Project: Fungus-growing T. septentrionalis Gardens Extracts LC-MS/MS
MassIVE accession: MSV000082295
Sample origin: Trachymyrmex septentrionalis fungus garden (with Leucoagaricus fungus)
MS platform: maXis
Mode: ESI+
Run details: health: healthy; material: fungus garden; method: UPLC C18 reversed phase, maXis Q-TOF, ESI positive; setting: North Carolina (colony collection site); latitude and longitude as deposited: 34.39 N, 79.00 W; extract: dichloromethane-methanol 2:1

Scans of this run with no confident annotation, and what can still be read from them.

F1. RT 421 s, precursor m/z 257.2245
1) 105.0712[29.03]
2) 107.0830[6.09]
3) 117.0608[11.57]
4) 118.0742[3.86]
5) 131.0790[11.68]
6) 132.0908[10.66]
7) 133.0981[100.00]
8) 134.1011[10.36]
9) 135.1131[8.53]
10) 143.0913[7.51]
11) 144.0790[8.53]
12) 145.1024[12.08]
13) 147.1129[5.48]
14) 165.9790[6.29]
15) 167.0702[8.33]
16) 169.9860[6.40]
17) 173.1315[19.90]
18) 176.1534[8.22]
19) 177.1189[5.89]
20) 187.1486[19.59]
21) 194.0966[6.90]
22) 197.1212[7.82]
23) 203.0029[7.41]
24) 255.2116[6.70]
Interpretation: Best ion formula, uncertain: C19H29+. May be an in-source fragment. Some main peaks are unassigned, so the spectrum may be mixed.

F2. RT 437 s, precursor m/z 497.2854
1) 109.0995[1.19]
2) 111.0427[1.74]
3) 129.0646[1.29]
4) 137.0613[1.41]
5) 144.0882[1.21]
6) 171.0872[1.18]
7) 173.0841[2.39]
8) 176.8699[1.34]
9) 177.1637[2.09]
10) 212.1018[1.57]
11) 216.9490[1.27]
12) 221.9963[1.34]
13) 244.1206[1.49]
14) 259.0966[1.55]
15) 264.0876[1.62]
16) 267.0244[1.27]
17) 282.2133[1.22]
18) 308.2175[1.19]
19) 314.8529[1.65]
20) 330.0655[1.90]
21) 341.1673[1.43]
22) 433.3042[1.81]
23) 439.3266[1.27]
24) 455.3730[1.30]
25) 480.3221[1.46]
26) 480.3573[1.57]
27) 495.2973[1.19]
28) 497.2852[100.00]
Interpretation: Best ion formula, uncertain: C28H42NaO6+. Another ion of the same compound would help confirm this.

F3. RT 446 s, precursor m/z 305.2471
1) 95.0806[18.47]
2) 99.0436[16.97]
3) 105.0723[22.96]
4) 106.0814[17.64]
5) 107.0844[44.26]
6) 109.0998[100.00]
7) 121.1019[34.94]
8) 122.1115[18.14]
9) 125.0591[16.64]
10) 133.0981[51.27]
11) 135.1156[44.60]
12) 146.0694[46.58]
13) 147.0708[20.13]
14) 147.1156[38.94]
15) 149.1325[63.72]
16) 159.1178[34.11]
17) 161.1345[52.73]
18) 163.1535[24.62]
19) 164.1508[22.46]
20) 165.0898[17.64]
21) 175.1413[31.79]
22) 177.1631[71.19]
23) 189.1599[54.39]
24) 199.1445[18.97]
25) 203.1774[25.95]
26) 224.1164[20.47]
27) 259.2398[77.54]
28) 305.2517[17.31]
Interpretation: Composition C20H33O2+; not identified further. A better scan would help confirm this.

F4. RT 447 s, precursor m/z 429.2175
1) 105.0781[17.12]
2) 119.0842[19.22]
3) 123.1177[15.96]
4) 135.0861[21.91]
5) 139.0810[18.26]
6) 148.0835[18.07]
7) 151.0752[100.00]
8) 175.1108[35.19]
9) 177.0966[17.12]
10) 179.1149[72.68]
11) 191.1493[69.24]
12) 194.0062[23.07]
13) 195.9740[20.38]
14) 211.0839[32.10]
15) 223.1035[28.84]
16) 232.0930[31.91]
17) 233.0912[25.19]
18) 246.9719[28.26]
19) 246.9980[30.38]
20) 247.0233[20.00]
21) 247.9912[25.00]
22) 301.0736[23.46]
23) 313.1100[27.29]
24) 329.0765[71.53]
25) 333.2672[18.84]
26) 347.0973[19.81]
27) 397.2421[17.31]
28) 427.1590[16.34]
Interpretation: Best ion formula, uncertain: C30H30NaO+. Another ion of the same compound would help confirm this. Some main peaks are unassigned, so the spectrum may be mixed.

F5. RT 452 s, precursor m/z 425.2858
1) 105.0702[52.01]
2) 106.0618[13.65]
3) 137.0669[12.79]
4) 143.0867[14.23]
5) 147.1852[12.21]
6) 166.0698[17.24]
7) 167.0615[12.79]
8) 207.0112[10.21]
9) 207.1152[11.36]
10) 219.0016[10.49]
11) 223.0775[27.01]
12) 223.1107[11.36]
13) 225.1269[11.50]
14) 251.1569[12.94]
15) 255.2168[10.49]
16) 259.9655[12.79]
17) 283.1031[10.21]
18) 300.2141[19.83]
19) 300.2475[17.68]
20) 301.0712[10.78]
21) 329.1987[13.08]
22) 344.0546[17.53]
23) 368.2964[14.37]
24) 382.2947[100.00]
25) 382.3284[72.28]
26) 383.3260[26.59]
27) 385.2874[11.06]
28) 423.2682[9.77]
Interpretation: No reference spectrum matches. No confident formula. By mass alone: 143.0867 C11H11+, 105.0702 C8H9+.

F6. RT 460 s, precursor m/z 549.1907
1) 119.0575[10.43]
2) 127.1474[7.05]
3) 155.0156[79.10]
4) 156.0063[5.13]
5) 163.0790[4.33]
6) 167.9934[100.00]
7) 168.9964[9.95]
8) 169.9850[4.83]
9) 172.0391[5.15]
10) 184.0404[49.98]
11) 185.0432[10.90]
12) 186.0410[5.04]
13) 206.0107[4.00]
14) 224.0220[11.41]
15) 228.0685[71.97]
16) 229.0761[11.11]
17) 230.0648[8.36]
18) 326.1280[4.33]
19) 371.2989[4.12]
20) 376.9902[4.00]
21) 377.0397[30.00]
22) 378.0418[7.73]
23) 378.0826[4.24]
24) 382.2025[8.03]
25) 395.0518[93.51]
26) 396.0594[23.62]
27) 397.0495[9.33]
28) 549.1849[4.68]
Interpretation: Ion C27H37N2O4S3+, likely [M+H]+ of C27H36N2O4S3; structure open.
Peak formulas, by exact mass: 127.1474 C9H19+ | 155.0156 C7H7O2S+ | 163.0790 C7H15O2S+ | 167.9934 C7H6NS2+ | 172.0391 C10H6NO2+ | 184.0404 C11H6NO2+ | 186.0410 C8H12NS2+ | 206.0107 C10H8NS2+ | 228.0685 C10H14NO3S+ | 229.0761 C16H9N2+ | 230.0648 C13H12NOS+ | 326.1280 C13H28NO2S3+ | 378.0826 C18H20NO4S2+ | 382.2025 C20H32NO4S+

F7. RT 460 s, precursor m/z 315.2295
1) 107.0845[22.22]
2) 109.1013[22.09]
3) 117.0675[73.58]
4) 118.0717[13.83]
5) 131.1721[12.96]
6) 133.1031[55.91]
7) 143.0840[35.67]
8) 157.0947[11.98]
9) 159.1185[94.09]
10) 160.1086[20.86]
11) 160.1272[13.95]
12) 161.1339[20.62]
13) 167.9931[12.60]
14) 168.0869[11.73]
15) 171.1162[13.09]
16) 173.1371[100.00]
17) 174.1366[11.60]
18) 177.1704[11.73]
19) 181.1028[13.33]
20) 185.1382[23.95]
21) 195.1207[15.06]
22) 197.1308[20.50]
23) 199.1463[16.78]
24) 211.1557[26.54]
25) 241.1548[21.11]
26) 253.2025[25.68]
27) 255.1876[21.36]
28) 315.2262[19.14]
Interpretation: Composition C21H31O2+; not identified further. A better scan would help confirm this. Some main peaks are unassigned, so the spectrum may be mixed.

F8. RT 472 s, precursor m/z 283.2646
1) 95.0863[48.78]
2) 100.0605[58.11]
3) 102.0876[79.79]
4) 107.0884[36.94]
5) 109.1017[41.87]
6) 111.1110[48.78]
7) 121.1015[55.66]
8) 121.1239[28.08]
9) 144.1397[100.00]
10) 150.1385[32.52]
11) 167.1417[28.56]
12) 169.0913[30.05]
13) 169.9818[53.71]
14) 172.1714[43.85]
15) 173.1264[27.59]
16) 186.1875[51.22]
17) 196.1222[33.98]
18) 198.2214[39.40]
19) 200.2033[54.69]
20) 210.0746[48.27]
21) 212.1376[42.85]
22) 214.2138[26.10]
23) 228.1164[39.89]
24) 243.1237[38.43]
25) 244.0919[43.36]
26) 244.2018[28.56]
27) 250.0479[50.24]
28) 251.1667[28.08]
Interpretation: Best ion formula, uncertain: C18H35O2+. A better scan would help confirm this. Some main peaks are unassigned, so the spectrum may be mixed.

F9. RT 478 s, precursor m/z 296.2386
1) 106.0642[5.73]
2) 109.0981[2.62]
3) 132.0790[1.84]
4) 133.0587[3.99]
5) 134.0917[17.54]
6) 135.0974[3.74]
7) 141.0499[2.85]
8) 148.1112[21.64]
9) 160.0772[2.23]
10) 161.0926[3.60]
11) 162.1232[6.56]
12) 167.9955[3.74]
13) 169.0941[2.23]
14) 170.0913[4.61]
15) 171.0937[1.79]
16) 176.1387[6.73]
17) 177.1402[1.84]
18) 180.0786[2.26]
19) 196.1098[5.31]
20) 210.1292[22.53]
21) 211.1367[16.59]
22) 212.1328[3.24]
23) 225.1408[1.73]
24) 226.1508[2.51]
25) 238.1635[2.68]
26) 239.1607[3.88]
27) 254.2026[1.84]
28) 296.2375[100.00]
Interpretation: Composition C21H30N+; not identified further. A better scan would help confirm this.

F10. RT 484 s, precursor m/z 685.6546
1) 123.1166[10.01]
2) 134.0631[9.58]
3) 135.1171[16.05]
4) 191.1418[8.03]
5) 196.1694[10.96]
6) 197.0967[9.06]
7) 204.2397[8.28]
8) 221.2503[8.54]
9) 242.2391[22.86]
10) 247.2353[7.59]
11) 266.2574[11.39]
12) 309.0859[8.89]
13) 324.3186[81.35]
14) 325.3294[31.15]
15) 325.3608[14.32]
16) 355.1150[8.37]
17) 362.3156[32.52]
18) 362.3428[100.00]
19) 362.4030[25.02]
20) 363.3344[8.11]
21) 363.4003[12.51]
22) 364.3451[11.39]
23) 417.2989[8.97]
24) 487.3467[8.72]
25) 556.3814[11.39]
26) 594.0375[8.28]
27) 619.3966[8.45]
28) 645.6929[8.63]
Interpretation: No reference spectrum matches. No confident formula. By mass alone: 135.1171 C10H15+, 123.1166 C9H15+.

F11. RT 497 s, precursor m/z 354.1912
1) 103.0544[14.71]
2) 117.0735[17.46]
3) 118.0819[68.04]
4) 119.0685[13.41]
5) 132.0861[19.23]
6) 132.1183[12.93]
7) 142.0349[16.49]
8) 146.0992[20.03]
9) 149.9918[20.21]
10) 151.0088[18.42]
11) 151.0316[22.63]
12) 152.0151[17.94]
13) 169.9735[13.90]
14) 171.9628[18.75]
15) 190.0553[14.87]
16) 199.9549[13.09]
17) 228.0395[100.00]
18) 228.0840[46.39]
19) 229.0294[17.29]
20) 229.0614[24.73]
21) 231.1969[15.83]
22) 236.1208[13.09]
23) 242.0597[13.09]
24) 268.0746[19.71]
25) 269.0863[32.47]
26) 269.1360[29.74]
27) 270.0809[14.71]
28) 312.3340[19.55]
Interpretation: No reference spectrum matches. No confident formula. By mass alone: 103.0544 C8H7+.

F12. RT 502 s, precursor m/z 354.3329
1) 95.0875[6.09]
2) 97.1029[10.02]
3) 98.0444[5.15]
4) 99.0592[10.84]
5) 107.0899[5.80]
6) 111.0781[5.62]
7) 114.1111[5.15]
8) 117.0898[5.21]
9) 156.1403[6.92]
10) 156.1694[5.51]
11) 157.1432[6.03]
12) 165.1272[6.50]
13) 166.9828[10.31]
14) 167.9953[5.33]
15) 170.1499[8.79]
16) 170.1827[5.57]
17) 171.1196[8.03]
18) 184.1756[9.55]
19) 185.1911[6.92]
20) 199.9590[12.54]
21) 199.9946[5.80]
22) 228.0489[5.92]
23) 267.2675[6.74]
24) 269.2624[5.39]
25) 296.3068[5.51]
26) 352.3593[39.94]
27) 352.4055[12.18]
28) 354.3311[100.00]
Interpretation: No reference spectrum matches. No confident formula.

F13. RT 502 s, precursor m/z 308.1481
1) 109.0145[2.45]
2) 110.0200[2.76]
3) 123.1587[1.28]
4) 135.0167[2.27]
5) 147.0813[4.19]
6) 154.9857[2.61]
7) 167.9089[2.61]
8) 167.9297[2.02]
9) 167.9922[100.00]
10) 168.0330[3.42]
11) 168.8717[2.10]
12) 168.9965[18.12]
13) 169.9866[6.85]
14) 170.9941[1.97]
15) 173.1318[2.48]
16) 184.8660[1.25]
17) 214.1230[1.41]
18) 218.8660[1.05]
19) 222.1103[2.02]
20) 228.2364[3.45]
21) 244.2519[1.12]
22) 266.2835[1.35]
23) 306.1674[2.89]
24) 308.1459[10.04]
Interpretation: Best ion formula, uncertain: C17H26NS2+. A better scan would help confirm this.

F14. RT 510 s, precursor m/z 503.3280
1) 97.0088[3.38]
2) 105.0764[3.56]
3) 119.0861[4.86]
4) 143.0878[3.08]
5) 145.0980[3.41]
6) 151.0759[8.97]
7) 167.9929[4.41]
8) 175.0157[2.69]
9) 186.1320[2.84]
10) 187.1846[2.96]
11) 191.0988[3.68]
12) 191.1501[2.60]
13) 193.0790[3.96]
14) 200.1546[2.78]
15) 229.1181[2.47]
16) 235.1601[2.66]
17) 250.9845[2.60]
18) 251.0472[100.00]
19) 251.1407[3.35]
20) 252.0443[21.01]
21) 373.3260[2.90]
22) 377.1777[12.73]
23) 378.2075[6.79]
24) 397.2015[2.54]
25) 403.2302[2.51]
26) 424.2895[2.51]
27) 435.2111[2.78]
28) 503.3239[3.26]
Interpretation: Best ion formula, uncertain: C30H48O4P+. Likely class: Organic phosphoric acids and derivatives. A better scan would help confirm this.
Peak formulas, by exact mass: 119.0861 C9H11+ | 251.0472 C12H12O4P+ | 503.3239 C30H48O4P+ (precursor)

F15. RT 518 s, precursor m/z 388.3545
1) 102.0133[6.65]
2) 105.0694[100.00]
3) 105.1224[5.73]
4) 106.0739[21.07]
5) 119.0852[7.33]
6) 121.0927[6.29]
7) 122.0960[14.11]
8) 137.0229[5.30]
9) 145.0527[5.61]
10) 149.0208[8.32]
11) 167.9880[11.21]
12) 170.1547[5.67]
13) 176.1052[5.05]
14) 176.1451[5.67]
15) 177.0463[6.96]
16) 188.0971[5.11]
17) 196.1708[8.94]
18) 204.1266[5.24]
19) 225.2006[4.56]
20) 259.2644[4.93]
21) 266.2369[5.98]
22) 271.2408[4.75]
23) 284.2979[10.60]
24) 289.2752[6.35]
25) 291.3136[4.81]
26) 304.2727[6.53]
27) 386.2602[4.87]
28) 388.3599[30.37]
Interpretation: Ion C26H46NO+, likely [M+H]+ of C26H45NO; structure open. Likely class: Fatty Acyls.
Chance of each structure for C26H45NO [M+H]+: N-(2-phenylethyl)octadecanamide, CCCCCCCCCCCCCCCCCC(=O)NCCc1ccccc1 (in silico) 12% | N-(1-phenylethyl)octadecanamide, CCCCCCCCCCCCCCCCCC(=O)NC(C)c1ccccc1 5% | something else 83%
Peak formulas, by exact mass: 105.0694 C8H9+ | 119.0852 C9H11+ | 122.0960 C8H12N+ | 170.1547 C10H20NO+ | 196.1708 C12H22NO+ | 271.2408 C20H31+ | 388.3599 C26H46NO+ (precursor)

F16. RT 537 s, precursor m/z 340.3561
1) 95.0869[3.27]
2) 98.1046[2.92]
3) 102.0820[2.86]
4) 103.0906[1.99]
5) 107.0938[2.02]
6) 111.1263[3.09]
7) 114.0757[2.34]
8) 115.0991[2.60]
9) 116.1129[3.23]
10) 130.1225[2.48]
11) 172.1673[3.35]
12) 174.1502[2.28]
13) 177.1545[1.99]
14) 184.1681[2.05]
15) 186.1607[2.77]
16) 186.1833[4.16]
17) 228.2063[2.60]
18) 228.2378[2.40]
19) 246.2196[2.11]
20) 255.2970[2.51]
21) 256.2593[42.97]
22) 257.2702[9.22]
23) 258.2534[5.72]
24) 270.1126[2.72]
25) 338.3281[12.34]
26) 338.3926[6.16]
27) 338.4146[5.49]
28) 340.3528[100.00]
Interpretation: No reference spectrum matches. No confident formula. By mass alone: 95.0869 C7H11+.

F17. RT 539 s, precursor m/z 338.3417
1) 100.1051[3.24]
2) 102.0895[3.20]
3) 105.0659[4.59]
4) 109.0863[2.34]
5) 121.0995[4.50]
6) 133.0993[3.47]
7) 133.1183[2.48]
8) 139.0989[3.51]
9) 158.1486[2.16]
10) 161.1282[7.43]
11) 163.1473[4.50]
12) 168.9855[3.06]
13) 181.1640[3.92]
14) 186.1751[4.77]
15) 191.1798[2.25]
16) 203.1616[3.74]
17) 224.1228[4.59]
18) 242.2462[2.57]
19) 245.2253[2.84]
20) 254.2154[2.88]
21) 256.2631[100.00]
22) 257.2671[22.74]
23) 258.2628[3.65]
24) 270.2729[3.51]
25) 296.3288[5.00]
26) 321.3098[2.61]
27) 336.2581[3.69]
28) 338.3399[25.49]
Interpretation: Ion C22H44NO+, likely [M+H]+ of C22H43NO; structure open. Likely class: Fatty Acyls.
Peak formulas, by exact mass: 163.1473 C12H19+ | 256.2631 C16H34NO+ (loss of C6H10) | 338.3399 C22H44NO+ (precursor)

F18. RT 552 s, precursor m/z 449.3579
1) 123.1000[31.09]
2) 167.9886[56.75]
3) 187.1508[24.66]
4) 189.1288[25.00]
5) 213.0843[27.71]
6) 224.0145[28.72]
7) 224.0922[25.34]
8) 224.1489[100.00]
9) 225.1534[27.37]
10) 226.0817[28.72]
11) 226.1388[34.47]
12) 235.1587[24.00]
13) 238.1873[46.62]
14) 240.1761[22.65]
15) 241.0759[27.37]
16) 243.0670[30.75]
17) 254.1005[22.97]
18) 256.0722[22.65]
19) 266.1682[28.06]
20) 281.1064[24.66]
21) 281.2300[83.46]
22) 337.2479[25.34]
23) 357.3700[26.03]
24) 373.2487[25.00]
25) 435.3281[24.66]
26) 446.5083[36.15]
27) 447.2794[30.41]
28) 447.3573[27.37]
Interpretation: Best ion formula, uncertain: C26H50NaO4+. Another ion of the same compound would help confirm this. Some main peaks are unassigned, so the spectrum may be mixed.

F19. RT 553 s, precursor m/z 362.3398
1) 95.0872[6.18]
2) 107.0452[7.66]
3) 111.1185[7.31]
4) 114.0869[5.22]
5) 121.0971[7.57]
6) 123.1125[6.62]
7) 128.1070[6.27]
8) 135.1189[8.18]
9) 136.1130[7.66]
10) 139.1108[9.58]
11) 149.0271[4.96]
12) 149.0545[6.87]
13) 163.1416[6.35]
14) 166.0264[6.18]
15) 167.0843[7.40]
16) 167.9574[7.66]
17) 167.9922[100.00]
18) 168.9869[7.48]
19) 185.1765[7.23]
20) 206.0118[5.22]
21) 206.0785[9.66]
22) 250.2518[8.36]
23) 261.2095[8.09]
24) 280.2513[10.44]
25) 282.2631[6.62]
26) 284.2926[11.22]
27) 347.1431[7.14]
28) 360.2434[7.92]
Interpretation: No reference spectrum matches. No confident formula. Neutral losses: C6H6 to 284.2926. By mass alone: 136.1130 C9H14N+.
